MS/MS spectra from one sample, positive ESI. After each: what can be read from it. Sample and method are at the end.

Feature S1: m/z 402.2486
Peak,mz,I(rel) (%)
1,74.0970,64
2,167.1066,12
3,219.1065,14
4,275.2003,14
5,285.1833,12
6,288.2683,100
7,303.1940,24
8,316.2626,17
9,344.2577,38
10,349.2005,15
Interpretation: Ion formula probably C20H36NO7+. A better scan would help confirm this. It comes off at 304 s.

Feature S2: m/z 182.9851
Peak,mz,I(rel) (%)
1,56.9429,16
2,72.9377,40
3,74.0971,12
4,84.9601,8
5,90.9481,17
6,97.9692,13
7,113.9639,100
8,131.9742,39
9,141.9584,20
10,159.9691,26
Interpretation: Reads as inorganic or metal-containing ion. It comes off at 305 s.

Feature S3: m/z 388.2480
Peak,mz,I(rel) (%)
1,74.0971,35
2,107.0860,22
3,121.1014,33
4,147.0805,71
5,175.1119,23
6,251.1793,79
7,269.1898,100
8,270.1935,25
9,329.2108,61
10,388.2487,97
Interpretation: Fragment formulas: 269.1898 C19H25O+, 251.1793 C19H23+. Ion formula probably C23H34NO4+. It comes off at 306 s.

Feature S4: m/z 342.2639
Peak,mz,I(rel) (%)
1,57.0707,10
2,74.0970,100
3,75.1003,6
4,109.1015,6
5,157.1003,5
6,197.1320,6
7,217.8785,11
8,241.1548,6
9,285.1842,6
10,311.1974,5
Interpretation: Fragment formulas: 109.1015 C8H13+, 74.0970 C4H12N+, 57.0707 C4H9+. Ion formula probably C19H36NO4+. It comes off at 306 s.

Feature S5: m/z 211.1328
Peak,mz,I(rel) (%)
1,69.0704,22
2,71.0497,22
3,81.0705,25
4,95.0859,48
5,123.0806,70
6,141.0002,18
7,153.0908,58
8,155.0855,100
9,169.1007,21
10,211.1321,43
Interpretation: Main product ions: 153.0908 C9H13O2+, 123.0806 C8H11O+, 95.0859 C7H11+, 81.0705 C6H9+, 71.0497 C4H7O+, 69.0704 C5H9+. Composition C12H19O3+; not identified further. It comes off at 308 s.

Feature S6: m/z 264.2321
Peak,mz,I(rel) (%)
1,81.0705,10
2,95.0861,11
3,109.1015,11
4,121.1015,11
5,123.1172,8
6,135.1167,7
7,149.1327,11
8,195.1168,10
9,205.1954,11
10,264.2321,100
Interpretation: Likely formula C17H29NO ([M+H]+, ion C17H30NO+). It comes off at 309 s.

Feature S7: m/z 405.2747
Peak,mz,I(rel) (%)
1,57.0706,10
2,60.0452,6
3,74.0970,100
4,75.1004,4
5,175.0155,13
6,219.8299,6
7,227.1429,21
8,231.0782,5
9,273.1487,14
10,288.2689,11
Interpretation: Ion formula probably C23H37N2O4+. This ion alone may not settle the call. It comes off at 310 s.

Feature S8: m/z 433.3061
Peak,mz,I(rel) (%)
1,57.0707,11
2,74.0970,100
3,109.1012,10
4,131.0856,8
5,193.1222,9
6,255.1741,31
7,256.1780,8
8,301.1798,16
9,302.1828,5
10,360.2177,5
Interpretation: Fragment formulas: 301.1798 C19H25O3+, 255.1741 C18H23O+, 74.0970 C4H12N+. Likely formula C25H37NO4 ([M+NH4]+, ion C25H41N2O4+). It comes off at 310 s.

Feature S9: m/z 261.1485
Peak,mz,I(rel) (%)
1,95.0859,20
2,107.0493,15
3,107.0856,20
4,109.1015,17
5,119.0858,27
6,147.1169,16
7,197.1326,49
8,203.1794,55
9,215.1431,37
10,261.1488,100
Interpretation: Neutral losses: CH2O2 to 215.1431, CH2O2 + H2O to 197.1326. Assigned ions: 215.1431 C15H19O+, 197.1326 C15H17+, 119.0858 C9H11+, 107.0856 C8H11+. Likely formula C16H20O3 ([M+H]+, ion C16H21O3+). It comes off at 312 s.

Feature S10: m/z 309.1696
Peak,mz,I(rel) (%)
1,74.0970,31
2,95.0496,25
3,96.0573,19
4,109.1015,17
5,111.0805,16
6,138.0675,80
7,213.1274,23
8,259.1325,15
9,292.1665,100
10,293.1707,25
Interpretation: Assigned ions: 259.1325 C16H19O3+, 213.1274 C15H17O+, 111.0805 C7H11O+, 109.1015 C8H13+, 95.0496 C6H7O+. Likely formula C17H24O5 ([M+H]+, ion C17H25O5+). It comes off at 312 s.

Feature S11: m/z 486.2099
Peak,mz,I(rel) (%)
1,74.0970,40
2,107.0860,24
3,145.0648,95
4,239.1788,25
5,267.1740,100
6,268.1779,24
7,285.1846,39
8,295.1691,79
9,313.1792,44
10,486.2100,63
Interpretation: Low-mass fragments fit 145.0648 C10H9O+, 107.0860 C8H11+, 74.0970 C4H12N+. It comes off at 313 s.

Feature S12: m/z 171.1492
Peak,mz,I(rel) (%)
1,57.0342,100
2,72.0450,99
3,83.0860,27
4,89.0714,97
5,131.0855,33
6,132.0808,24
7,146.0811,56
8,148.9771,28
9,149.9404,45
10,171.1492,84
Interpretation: Assigned ions: 89.0714 C3H9N2O+, 83.0860 C6H11+, 72.0450 C3H6NO+, 57.0342 C3H5O+. Likely formula C9H18N2O ([M+H]+, ion C9H19N2O+). It comes off at 313 s.

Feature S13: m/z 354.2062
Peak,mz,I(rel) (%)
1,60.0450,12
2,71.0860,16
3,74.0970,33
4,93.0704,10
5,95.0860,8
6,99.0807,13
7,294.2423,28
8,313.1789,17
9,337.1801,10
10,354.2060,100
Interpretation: Neutral losses: NH3 to 337.1801. Ion formula probably C22H28NO3+. A better scan would help confirm this. It comes off at 314 s.

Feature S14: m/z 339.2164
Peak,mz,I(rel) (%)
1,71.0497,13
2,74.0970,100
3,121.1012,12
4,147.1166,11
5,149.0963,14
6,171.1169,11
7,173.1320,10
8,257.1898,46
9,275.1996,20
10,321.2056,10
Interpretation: Assigned ions: 257.1898 C18H25O+, 149.0963 C10H13O+. Likely formula C19H30O5 ([M+H]+, ion C19H31O5+). It comes off at 315 s.

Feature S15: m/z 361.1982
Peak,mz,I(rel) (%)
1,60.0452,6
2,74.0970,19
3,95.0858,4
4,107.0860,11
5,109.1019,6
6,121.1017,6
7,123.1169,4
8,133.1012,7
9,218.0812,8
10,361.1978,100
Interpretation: Fragments: 109.1019 C8H13+, 107.0860 C8H11+, 95.0858 C7H11+. Likely formula C19H30O5 ([M+Na]+, ion C19H30NaO5+). It comes off at 316 s.

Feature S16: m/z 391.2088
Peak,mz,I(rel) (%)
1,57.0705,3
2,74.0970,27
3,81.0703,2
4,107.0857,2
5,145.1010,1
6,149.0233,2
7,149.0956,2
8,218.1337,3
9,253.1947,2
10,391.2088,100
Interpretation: Assigned ions: 253.1947 C19H25+, 149.0956 C10H13O+, 149.0233 C8H5O3+, 107.0857 C8H11+, 81.0703 C6H9+, 57.0705 C4H9+. Likely formula C20H32O6 ([M+Na]+, ion C20H32NaO6+). It comes off at 317 s.

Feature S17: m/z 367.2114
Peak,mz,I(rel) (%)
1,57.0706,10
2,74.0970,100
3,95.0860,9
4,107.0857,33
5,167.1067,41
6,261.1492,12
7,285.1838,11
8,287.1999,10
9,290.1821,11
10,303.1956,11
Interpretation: Neutral losses: CH2O2 + H2O to 303.1956. Fragment formulas: 303.1956 C19H27O3+, 261.1492 C16H21O3+, 167.1067 C10H15O2+, 107.0857 C8H11+, 95.0860 C7H11+, 57.0706 C4H9+. Likely formula C20H30O6 ([M+H]+, ion C20H31O6+). It comes off at 317 s.

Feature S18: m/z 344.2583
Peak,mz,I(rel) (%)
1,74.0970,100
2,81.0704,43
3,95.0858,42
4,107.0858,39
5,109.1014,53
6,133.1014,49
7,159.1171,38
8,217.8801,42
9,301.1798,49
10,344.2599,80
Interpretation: Ion formula probably C22H34NO2+. It comes off at 318 s.

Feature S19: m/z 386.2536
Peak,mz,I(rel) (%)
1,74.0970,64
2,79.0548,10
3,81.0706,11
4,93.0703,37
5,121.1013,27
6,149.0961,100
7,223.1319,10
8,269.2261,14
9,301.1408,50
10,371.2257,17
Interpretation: Main product ions: 149.0961 C10H13O+, 93.0703 C7H9+. Ion formula probably C20H36NO6+. It comes off at 319 s.

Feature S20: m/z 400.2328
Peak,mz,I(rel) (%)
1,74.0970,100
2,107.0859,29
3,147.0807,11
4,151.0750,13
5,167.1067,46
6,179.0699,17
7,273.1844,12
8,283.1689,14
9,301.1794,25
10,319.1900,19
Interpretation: Fragment formulas: 319.1900 C19H27O4+, 301.1794 C19H25O3+, 179.0699 C10H11O3+, 167.1067 C10H15O2+, 107.0859 C8H11+, 74.0970 C4H12N+. Ion formula probably C20H34NO7+. It comes off at 319 s.

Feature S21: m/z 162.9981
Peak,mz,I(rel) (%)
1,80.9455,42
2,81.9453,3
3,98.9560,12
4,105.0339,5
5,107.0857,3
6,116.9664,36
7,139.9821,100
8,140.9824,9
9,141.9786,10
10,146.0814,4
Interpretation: Reads as inorganic or metal-containing ion. It comes off at 322 s.

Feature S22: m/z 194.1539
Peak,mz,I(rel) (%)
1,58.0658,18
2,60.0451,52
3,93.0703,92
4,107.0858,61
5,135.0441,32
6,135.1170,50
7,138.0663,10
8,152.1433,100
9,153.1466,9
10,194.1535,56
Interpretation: Neutral losses: C2H2O to 152.1433. Fragments: 152.1433 C10H18N+, 93.0703 C7H9+. Likely formula C12H19NO ([M+H]+, ion C12H20NO+). It comes off at 322 s.

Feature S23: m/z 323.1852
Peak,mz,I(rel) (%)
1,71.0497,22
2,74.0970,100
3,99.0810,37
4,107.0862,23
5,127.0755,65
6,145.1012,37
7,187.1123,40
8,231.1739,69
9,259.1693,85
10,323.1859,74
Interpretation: Neutral losses: CH2O2 + H2O to 259.1693. Fragment formulas: 259.1693 C17H23O2+, 231.1739 C16H23O+, 127.0755 C7H11O2+. Likely formula C18H26O5 ([M+H]+, ion C18H27O5+). It comes off at 323 s.

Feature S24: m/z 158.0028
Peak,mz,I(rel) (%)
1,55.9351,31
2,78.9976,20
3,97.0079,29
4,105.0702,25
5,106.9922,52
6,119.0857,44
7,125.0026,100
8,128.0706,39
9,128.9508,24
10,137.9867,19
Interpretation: No annotation. It comes off at 323 s.

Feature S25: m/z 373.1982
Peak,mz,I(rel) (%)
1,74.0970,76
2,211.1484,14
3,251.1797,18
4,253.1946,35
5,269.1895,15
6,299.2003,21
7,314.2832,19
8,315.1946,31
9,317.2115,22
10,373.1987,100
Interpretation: Fragments: 299.2003 C20H27O2+, 269.1895 C19H25O+, 253.1946 C19H25+, 251.1797 C19H23+. Likely formula C20H30O5 ([M+Na]+, ion C20H30NaO5+). Class: Prenol lipids. It comes off at 325 s.

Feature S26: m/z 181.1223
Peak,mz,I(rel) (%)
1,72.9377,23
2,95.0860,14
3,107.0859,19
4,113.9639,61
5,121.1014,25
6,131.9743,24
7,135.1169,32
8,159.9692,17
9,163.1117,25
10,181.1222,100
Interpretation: Neutral losses: H2O to 163.1117. Fragments: 163.1117 C11H15O+, 107.0859 C8H11+. Composition C11H17O2+; not identified further. It comes off at 326 s.

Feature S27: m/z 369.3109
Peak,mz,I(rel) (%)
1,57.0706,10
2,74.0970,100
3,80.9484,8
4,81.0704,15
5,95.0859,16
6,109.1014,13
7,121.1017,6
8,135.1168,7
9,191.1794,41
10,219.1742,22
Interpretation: Peaks explained: 191.1794 C14H23+, 95.0859 C7H11+, 74.0970 C4H12N+. Ion formula probably C21H41N2O3+. It comes off at 326 s.

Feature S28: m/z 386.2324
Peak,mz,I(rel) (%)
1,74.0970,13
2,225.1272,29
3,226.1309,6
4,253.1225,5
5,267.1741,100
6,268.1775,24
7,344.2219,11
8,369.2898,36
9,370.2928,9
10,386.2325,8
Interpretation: Neutral losses: C2H2O to 344.2219. Assigned ions: 344.2219 C21H30NO3+, 267.1741 C19H23O+, 225.1272 C16H17O+, 74.0970 C4H12N+. Ion formula probably C23H32NO4+. It comes off at 328 s.

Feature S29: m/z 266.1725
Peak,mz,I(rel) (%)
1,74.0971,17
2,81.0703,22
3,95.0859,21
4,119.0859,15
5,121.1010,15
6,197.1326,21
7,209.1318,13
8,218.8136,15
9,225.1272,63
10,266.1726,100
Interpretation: Composition C13H25NNaO3+; not identified further. This ion alone may not settle the call. It comes off at 329 s.

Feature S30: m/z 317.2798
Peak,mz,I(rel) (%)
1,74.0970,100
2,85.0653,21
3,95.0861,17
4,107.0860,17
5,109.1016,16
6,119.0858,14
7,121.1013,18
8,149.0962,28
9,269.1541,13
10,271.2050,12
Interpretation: Ion formula probably C17H37N2O3+. A better scan would help confirm this. It comes off at 330 s.

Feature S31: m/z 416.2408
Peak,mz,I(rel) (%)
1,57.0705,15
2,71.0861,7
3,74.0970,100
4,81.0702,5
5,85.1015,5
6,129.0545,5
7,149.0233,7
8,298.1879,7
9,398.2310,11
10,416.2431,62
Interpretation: Neutral losses: H2O to 398.2310. Ion formula probably C22H35NNaO5+. This ion alone may not settle the call. It comes off at 330 s.

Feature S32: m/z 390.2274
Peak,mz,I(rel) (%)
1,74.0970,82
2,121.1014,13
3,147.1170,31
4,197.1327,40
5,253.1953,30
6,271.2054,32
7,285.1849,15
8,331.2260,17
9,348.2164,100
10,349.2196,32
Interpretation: Main product ions: 271.2054 C19H27O+, 253.1953 C19H25+, 197.1327 C15H17+, 74.0970 C4H12N+. Ion formula probably C22H32NO5+. It comes off at 331 s.

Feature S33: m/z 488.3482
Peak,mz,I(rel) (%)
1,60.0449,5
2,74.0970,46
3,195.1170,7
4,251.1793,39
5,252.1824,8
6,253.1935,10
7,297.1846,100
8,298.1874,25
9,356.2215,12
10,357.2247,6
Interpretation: Low-mass fragments fit 74.0970 C4H12N+, 60.0449 C2H6NO+. It comes off at 332 s.

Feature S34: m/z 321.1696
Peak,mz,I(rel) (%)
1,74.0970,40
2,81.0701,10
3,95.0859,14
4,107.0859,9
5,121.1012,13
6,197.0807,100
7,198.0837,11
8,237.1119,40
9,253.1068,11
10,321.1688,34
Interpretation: Neutral losses: C5H8 to 253.1068. Assigned ions: 253.1068 C13H17O5+, 237.1119 C13H17O4+, 197.0807 C10H13O4+, 107.0859 C8H11+, 95.0859 C7H11+, 81.0701 C6H9+. Likely formula C18H24O5 ([M+H]+, ion C18H25O5+). It comes off at 333 s.

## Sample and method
Source given for the study: environmental samples
Acquired on: Q Exactive HF
Preparation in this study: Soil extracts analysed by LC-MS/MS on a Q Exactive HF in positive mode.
Setting: forest
Material: forest soil
Method: positive mode LC-MS/MS, Q Exactive HF
Title: Tuebingen Forest Soil Meta-Metabolome
Accession: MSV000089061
